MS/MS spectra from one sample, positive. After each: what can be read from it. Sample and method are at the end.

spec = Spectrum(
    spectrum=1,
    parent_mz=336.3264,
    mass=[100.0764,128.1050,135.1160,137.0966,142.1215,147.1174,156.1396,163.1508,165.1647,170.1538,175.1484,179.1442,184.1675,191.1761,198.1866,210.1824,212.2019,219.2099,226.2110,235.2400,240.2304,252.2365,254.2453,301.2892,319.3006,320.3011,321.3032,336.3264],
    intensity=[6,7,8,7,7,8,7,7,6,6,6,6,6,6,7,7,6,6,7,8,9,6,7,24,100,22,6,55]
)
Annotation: Ion formula probably C22H42NO+. Confidence 0.83. Retention time: 9.3 min.
Peak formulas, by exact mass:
  m/z 336.3264 precursor
  m/z 319.3006 C22H39O+ loss of NH3
  m/z 301.2892 C22H37+ loss of H2O + NH3
  m/z 240.2304 C15H30NO+ loss of C7H12
  m/z 219.2099 C16H27+
  m/z 212.2019 C13H26NO+
  m/z 175.1484 C13H19+
  m/z 170.1538 C10H20NO+
  m/z 165.1647 C12H21+
  m/z 147.1174 C11H15+
  m/z 142.1215 C8H16NO+
  m/z 137.0966 C9H13O+
  m/z 135.1160 C10H15+
  m/z 100.0764 C5H10NO+

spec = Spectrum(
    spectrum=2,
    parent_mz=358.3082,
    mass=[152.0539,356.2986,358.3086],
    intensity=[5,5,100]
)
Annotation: Ion formula probably C22H41NNaO+. Another ion of the same compound would help confirm this. Retention time: 9.3 min.

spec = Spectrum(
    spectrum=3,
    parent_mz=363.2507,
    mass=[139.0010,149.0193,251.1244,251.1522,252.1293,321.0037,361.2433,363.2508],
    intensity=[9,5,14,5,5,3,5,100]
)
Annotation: The ion is C20H36NaO4+. A better scan would help confirm this. Confidence 0.92. Retention time: 9.3 min.
Chance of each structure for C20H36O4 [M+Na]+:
  0.29 Bis(2-ethylhexyl), CCCCC(CC)COC(=O)C=CC(=O)OCC(CC)CCCC
  0.71 none of these
Peak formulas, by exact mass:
  m/z 363.2508 precursor
  m/z 251.1244 C12H20NaO4+
  m/z 139.0010 C4H4NaO4+

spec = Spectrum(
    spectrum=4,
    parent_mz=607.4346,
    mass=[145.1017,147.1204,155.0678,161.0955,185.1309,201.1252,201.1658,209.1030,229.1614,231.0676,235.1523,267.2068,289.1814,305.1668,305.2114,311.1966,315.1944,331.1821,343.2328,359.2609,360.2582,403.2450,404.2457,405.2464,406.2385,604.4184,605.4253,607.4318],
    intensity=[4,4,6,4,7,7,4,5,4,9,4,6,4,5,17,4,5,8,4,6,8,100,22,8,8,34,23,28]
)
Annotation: Ion C39H59O5+, likely [M+H]+ of C39H58O5; structure open. Likely class: Glycerolipids. A better scan would help confirm this. Confidence 0.77. Retention time: 9.5 min.
Peak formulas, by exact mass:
  m/z 403.2450 C24H35O5+
  m/z 315.1944 C20H27O3+
  m/z 305.2114 C19H29O3+
  m/z 289.1814 C18H25O3+
  m/z 235.1523 C11H23O5+
  m/z 161.0955 C11H13O+
  m/z 145.1017 C11H13+

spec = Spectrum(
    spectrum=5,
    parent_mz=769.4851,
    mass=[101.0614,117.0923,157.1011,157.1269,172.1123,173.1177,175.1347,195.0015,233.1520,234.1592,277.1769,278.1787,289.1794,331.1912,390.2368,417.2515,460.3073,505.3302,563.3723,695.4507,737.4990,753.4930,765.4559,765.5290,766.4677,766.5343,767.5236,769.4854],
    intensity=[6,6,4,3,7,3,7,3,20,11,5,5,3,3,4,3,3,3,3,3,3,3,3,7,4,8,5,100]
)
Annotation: By mass alone: 172.1123 C12H14N+, 157.1011 C12H13+. Retention time: 9.6 min.

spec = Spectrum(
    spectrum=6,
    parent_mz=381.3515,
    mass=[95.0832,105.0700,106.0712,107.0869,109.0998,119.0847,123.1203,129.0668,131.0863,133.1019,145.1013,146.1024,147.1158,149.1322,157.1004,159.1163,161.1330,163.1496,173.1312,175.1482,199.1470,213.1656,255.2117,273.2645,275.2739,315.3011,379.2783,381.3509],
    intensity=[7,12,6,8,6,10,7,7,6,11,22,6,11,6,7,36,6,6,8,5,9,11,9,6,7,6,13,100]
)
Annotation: Ion formula probably C28H45+. Confidence 0.56. Retention time: 9.6 min.
Chance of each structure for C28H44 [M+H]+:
  0.15 CC(C)C(C)C=CC(C)C1CCC2C3=CCC4CC=CCC4(C)C3CCC21C
  0.10 C=C(CCC(C)C1CCC2C3CC=C4C=CCCC4(C)C3CCC12C)C(C)C
  0.05 CC=C(CCC(C)C12CCCC1C1CC=C3C=CCCC3(C)C1CC2)C(C)C
  0.70 none of these
Peak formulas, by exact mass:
  m/z 381.3509 precursor
  m/z 275.2739 C20H35+
  m/z 255.2117 C19H27+
  m/z 199.1470 C15H19+
  m/z 175.1482 C13H19+
  m/z 173.1312 C13H17+
  m/z 161.1330 C12H17+
  m/z 159.1163 C12H15+
  m/z 157.1004 C12H13+
  m/z 149.1322 C11H17+
  m/z 147.1158 C11H15+
  m/z 145.1013 C11H13+
  m/z 133.1019 C10H13+
  m/z 131.0863 C10H11+
  m/z 119.0847 C9H11+
  m/z 105.0700 C8H9+

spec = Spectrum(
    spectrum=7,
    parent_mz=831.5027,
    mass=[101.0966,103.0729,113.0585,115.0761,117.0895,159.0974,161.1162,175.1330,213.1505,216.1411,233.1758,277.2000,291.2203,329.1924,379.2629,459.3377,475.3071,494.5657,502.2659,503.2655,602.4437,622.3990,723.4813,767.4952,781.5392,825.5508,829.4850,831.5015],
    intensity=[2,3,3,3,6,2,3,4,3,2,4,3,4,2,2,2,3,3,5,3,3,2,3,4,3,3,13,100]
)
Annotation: By mass alone: 115.0761 C6H11O2+, 101.0966 C6H13O+. Retention time: 9.6 min.

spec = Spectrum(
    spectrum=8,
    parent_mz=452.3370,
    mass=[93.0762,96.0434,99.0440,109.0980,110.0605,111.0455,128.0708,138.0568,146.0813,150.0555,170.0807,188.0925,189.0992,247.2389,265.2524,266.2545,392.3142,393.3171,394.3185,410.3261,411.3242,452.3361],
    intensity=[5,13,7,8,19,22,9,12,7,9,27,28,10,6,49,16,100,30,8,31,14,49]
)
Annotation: Ion formula probably C26H46NO5+. Confidence 0.90. Retention time: 9.6 min.
Peak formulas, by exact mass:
  m/z 452.3361 precursor
  m/z 410.3261 C24H44NO4+ loss of C2H2O
  m/z 392.3142 C24H42NO3+ loss of C2H4O2
  m/z 265.2524 C18H33O+
  m/z 188.0925 C8H14NO4+
  m/z 170.0807 C8H12NO3+
  m/z 150.0555 C8H8NO2+
  m/z 146.0813 C6H12NO3+
  m/z 128.0708 C6H10NO2+
  m/z 110.0605 C6H8NO+
  m/z 99.0440 C5H7O2+
  m/z 96.0434 C5H6NO+

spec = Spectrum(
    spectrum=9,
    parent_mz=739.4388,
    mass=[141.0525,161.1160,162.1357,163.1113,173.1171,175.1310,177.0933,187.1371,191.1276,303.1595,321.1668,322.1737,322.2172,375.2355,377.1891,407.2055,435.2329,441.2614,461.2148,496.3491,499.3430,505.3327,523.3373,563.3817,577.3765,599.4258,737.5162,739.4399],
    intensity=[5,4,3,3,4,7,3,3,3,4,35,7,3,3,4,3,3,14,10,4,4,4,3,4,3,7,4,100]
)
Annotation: Ion formula probably C41H64NaO10+. Confidence 0.57. Retention time: 9.7 min.
Peak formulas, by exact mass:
  m/z 739.4399 precursor
  m/z 599.4258 C35H60NaO6+
  m/z 577.3765 C33H53O8+
  m/z 523.3373 C31H48NaO5+
  m/z 499.3430 C31H47O5+
  m/z 496.3491 C30H49NaO4+•
  m/z 435.2329 C22H36NaO7+
  m/z 321.1668 C16H26NaO5+
  m/z 303.1595 C18H23O4+
  m/z 191.1276 C9H19O4+
  m/z 173.1171 C9H17O3+
  m/z 163.1113 C11H15O+
  m/z 141.0525 C5H10NaO3+

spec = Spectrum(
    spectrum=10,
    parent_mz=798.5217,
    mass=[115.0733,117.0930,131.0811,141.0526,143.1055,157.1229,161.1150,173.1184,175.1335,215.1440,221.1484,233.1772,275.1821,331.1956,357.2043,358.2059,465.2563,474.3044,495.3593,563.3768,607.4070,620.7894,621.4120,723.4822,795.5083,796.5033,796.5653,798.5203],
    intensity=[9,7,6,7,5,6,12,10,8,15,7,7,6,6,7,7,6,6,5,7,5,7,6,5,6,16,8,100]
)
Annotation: By mass alone: 157.1229 C9H17O2+, 131.0811 C5H11N2O2+. Retention time: 9.7 min.

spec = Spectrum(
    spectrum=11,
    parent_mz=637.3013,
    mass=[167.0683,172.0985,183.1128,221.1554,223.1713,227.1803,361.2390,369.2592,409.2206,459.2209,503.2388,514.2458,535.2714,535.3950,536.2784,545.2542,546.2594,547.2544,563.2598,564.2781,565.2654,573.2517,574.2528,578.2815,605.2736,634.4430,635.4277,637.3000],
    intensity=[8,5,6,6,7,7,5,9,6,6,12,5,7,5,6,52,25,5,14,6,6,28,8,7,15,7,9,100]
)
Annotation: Ion C37H41N4O6+, likely [M+H]+ of C37H40N4O6; structure open. Likely class: Tetrapyrroles and derivatives. A better scan would help confirm this. Confidence 0.91. Retention time: 9.7 min.
Chance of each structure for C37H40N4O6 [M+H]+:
  0.30 C=Cc1c(C)c2cc3[nH]c(cc4nc(c(CC(=O)OC)c5nc(cc1[nH]2)C(C)=C5C(=O)OC)C(CCC(=O)OC)C4C)c(C)c3C=C
  0.03 C=Cc1cc2cc3[nH]c(cc4nc(cc5nc(cc1[nH]2)C(C)=C5CCC(=O)OC)C(CCC(=O)OC)=C4C)c(C)c3CCC(=O)OC
  0.67 none of these
Peak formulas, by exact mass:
  m/z 637.3000 precursor
  m/z 605.2736 C36H37N4O5+ loss of CH4O
  m/z 573.2517 C35H33N4O4+ loss of C2H8O2
  m/z 565.2654 C35H37N2O5+ loss of C2H4N2O
  m/z 547.2544 C30H35N4O6+ loss of C7H6
  m/z 545.2542 C34H33N4O3+ loss of C3H8O3
  m/z 535.2714 C33H35N4O3+
  m/z 459.2209 C23H31N4O6+
  m/z 369.2592 C28H33+
  m/z 227.1803 C17H23+
  m/z 183.1128 C9H15N2O2+
  m/z 172.0985 C11H12N2+•
  m/z 167.0683 C7H9N3O2+•

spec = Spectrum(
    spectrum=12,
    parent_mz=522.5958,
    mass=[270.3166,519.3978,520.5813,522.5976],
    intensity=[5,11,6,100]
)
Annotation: Ion formula probably C36H76N+. Retention time: 9.9 min.

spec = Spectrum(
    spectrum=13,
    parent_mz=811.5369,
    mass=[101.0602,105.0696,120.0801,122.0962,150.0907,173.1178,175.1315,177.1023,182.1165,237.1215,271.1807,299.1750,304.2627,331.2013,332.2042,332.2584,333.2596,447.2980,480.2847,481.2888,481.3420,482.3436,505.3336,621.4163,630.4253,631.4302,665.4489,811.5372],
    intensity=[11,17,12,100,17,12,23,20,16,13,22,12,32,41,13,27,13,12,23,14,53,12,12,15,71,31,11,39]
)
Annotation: By mass alone: 173.1178 C9H17O3+, 122.0962 C8H12N+, 120.0801 C8H10N+, 105.0696 C8H9+, 101.0602 C5H9O2+. Retention time: 9.9 min.

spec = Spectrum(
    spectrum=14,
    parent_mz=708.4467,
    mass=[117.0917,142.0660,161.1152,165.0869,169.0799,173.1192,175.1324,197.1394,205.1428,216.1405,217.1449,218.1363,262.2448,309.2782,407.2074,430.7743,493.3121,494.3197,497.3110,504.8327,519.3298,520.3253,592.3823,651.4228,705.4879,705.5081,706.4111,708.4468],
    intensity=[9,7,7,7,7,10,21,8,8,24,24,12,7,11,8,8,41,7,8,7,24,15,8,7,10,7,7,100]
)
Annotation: By mass alone: 142.0660 C10H8N+, 117.0917 C6H13O2+. Retention time: 10.0 min.

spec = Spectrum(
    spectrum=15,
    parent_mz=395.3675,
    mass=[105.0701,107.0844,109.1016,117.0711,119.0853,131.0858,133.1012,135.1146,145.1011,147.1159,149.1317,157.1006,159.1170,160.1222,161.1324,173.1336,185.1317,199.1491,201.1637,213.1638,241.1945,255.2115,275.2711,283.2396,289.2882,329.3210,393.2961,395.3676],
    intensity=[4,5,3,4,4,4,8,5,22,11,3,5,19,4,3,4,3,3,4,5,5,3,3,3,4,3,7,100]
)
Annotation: Ion formula probably C29H47+. Likely class: Steroids and steroid derivatives. Confidence 0.88. Retention time: 10.0 min.
Chance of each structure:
  0.19 Ikshusterol, CCC(CCC(C)C1CCC2C3C(O)C=C4CC(O)CCC4(C)C3CCC12C)C(C)C as [M+H-2H2O]+
  0.04 Stigmast-4-ene-3,6-diol, CCC(CCC(C)C1CCC2C3CC(O)C4=CC(O)CCC4(C)C3CCC12C)C(C)C as [M+H-2H2O]+
  0.04 CCC(CCC(C)C1CCC2C3C=CC4=CC=CCC4(C)C3CCC12C)C(C)C as [M+H]+
  0.73 none of these
Peak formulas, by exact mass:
  m/z 395.3676 precursor
  m/z 329.3210 C24H41+ loss of C5H6
  m/z 289.2882 C21H37+
  m/z 255.2115 C19H27+
  m/z 241.1945 C18H25+
  m/z 213.1638 C16H21+
  m/z 201.1637 C15H21+
  m/z 199.1491 C15H19+
  m/z 185.1317 C14H17+
  m/z 161.1324 C12H17+
  m/z 159.1170 C12H15+
  m/z 157.1006 C12H13+
  m/z 149.1317 C11H17+
  m/z 147.1159 C11H15+
  m/z 145.1011 C11H13+
  m/z 133.1012 C10H13+
  m/z 131.0858 C10H11+
  m/z 119.0853 C9H11+
  m/z 109.1016 C8H13+
  m/z 107.0844 C8H11+
  m/z 105.0701 C8H9+

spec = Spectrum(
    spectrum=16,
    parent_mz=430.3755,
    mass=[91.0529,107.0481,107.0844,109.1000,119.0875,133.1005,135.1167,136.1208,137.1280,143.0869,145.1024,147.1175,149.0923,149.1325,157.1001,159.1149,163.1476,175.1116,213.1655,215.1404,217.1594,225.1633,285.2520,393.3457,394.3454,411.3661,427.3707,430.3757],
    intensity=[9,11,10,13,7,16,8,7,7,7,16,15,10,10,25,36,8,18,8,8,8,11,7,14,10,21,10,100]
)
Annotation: By mass alone: 163.1476 C12H19+, 149.1325 C11H17+, 147.1175 C11H15+, 135.1167 C10H15+, 133.1005 C10H13+. Retention time: 10.3 min.

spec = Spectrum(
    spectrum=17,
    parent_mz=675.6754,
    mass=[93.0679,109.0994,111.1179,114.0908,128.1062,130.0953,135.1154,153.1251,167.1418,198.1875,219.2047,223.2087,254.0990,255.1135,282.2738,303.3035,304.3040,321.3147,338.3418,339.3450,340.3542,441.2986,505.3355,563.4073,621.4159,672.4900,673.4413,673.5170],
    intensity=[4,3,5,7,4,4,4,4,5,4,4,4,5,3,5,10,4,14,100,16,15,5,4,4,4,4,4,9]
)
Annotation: Ion formula probably C44H87N2O2+. Confidence 0.58. Retention time: 10.4 min.
Peak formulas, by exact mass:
  m/z 338.3418 C22H44NO+
  m/z 321.3147 C22H41O+
  m/z 303.3035 C22H39+
  m/z 128.1062 C7H14NO+
  m/z 114.0908 C6H12NO+

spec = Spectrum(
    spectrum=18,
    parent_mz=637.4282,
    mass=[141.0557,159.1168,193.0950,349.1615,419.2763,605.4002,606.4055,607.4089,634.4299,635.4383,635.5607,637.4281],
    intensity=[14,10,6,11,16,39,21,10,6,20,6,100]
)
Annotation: Losses from the precursor: CH4O to 605.4002. By mass alone: 159.1168 C12H15+. Retention time: 10.5 min.

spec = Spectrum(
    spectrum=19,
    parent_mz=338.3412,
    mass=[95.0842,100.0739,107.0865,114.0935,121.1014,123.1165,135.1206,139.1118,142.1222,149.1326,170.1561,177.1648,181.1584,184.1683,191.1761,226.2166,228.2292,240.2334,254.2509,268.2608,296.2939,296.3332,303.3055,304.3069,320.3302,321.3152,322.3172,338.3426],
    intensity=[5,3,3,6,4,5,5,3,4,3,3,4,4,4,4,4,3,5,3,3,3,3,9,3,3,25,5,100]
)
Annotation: A weak lead: FA 22:1 amide, C22H43NO, [M+H]+. Confidence 0.54. Retention time: 10.6 min.
Peak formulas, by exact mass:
  m/z 338.3426 precursor
  m/z 321.3152 C22H41O+ loss of NH3
  m/z 320.3302 C22H42N+ loss of H2O
  m/z 303.3055 C22H39+ loss of H2O + NH3
  m/z 296.2939 C19H38NO+ loss of C3H6
  m/z 240.2334 C15H30NO+ loss of C7H14
  m/z 226.2166 C14H28NO+
  m/z 184.1683 C11H22NO+
  m/z 181.1584 C12H21O+
  m/z 177.1648 C13H21+
  m/z 149.1326 C11H17+
  m/z 142.1222 C8H16NO+
  m/z 139.1118 C9H15O+
  m/z 123.1165 C9H15+
  m/z 121.1014 C9H13+
  m/z 107.0865 C8H11+

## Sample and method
Organism or sample type: Cyanobacteria
Instrument: maXis
Study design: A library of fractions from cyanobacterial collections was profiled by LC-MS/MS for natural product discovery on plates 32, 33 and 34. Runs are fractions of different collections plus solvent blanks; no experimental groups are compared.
Study: Cyanobacteria Plate 32 33 34
